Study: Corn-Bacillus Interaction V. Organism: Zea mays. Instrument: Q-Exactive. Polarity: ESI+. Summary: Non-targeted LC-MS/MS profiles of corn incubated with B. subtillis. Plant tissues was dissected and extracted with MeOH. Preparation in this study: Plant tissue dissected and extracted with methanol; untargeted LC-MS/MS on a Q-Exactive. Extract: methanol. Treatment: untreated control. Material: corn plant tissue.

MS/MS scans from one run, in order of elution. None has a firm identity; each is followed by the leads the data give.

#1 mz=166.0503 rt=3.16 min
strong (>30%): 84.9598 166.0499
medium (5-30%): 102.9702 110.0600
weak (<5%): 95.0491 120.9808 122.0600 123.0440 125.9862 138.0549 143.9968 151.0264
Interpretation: Probably not a sample metabolite as such: calcium adduct ion, CaC2H12N3O3+. (p = 0.59)

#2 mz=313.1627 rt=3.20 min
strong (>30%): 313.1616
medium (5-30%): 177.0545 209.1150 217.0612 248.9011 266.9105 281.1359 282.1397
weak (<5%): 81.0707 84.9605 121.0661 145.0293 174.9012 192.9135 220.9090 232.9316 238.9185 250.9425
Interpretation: Ion C14H26NaO6+, likely [M+Na]+ of C14H26O6; structure open.

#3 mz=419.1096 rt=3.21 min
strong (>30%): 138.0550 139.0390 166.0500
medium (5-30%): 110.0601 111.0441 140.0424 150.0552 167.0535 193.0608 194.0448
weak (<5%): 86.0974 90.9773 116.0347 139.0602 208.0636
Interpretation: Ion formula probably C24H19O7+. Possibly formed in the source. Some main peaks are unassigned, so the spectrum may be mixed.

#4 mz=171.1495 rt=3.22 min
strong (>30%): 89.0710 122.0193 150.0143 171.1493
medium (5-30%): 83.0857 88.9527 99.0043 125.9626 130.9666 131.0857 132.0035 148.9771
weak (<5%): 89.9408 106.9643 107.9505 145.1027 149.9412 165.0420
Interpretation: Ion formula probably C9H19N2O+. The call may need more than this one scan. Some main peaks are unassigned, so the spectrum may be mixed.

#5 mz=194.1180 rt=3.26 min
strong (>30%): 135.0441 [C8H7O2+] 150.0551 [C8H8NO2+] 178.0499 194.1176 [C11H16NO2+ (precursor)]
medium (5-30%): 95.0491 [C6H7O+] 110.0601 [C6H8NO+] 113.9637 122.0601 [C7H8NO+] 123.0441 [C7H7O2+] 131.9743 136.0475 137.0471 140.0706 [C7H10NO2+] 153.0912 [C9H13O2+] 166.0500
weak (<5%): 107.0491 [C7H7O+] 139.0629 149.0476
Interpretation: Ion C11H16NO2+, likely [M+H]+ of C11H15NO2; structure open. (p = 0.72)

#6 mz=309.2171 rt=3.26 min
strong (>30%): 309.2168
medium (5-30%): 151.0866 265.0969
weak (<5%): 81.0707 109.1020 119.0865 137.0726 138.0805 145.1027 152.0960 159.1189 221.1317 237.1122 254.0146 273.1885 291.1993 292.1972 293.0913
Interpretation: Ion formula probably C17H29N2O3+. This scan alone may not settle the call.

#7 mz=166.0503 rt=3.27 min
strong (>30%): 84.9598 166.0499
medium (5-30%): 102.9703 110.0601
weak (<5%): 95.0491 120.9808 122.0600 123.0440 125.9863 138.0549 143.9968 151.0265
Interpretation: Probably not a sample metabolite as such: calcium adduct ion, CaC2H12N3O3+. (p = 0.59)

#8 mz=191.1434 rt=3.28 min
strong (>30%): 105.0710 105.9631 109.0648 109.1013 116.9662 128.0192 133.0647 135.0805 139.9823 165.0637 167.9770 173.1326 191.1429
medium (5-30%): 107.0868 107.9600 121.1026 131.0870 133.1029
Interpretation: Composition C13H19O+; not identified further. This scan alone may not settle the call. Some main peaks are unassigned, so the spectrum may be mixed.

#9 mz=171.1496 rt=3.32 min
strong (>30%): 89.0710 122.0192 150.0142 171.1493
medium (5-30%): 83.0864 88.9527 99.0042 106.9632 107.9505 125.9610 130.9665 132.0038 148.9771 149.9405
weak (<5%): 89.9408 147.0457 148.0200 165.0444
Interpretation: Ion formula probably C9H19N2O+. The call may need more than this one scan. Some main peaks are unassigned, so the spectrum may be mixed.

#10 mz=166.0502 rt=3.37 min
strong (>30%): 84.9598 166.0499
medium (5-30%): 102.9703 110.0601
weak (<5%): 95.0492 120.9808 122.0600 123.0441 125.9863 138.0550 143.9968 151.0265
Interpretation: Ion formula probably C8H8NO3+. Possibly formed in the source.

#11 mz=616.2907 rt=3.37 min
strong (>30%): 451.2263 452.2302
medium (5-30%): 81.0701 [C6H9+] 119.0871 145.0608 [C5H9N2O3+] 231.0436 268.0872 [C18H10N3+] 273.1844 [C18H25O2+] 280.1363 [C15H22NO2S+] 291.1947 [C18H27O3+] 298.1465 [C15H24NO3S+] 348.2003 366.2101 382.1555 400.1674 453.2287 469.2366 [C23H37N2O6S+] 470.2407
Interpretation: Ion formula probably C28H46N3O10S+. Another ion of the same compound would help confirm this. (p = 0.61)

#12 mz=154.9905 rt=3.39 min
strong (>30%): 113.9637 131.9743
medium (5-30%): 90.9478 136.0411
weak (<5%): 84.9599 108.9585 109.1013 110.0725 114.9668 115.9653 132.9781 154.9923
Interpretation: Likely inorganic or metal-containing ion. (p = 0.80)

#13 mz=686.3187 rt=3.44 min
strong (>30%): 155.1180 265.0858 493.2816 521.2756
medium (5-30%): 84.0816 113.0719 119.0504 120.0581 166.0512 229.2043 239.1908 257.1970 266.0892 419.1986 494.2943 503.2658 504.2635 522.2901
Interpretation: Fragments with one fitting formula: 113.0719 C5H9N2O+, 84.0816 C5H10N+. No confident formula. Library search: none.

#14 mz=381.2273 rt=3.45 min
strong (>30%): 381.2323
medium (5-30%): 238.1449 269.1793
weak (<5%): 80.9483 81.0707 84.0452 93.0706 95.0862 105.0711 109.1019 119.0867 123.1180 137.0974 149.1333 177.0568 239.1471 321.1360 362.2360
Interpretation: Fragments with one fitting formula: 149.1333 C11H17+, 109.1019 C8H13+, 95.0862 C7H11+, 93.0706 C7H9+, 84.0452 C4H6NO+, 81.0707 C6H9+. No confident formula. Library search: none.

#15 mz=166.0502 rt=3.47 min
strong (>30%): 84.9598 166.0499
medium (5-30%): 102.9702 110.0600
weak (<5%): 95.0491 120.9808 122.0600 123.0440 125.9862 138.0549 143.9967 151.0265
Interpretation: Ion formula probably C8H8NO3+. Possibly formed in the source.
